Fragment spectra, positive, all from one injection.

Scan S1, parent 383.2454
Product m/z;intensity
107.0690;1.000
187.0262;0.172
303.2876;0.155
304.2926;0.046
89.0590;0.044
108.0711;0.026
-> Likely 2-(2-tetradecoxyethoxy)ethyl hydrogen sulfate, CCCCCCCCCCCCCCOCCOCCOS(=O)(=O)O or a close isomer (C18H38O6S, [M+H]+). Likely class: Organic sulfuric acids and derivatives. Estimated probability 0.75. It comes off at 398 s.
Candidates for C18H38O6S [M+H]+, with the chance of each: 2-(2-tetradecoxyethoxy)ethyl hydrogen sulfate, CCCCCCCCCCCCCCOCCOCCOS(=O)(=O)O (0.75) | not listed (0.25)
Peak assignments: m/z 89.0590 C4H9O2+ | m/z 107.0690 C4H11O3+ | m/z 187.0262 C4H11O6S+ | m/z 303.2876 C18H39O3+ (SO3 lost)

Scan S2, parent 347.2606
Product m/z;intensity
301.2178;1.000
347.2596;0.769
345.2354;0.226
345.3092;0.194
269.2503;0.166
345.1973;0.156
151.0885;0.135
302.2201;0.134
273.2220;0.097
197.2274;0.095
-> Precursor loses C2H6O to 301.2178. Formula candidates: C19H39O3S+ (39% of fragment height). It comes off at 400 s.

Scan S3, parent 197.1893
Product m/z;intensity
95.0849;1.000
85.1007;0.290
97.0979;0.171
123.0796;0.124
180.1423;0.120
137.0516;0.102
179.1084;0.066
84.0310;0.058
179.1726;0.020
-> Ion C13H25O+, likely [M+H]+ of C13H24O; structure open. Estimated probability 0.74. It comes off at 401 s.
Candidates for C13H24O [M+H]+, with the chance of each: 2-Methylcyclododecanone, CC1CCCCCCCCCCC1=O (0.13) | not listed (0.87)
Peak assignments: m/z 85.1007 C6H13+ | m/z 95.0849 C7H11+

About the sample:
Organism: Homo sapiens
Acquired on: maXis
Preparation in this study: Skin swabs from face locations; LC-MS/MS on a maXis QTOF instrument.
Sample metadata: treatment: Colgate facial cleanser; time: day 1, 4 hours after first use; material: facial skin swab
Dataset: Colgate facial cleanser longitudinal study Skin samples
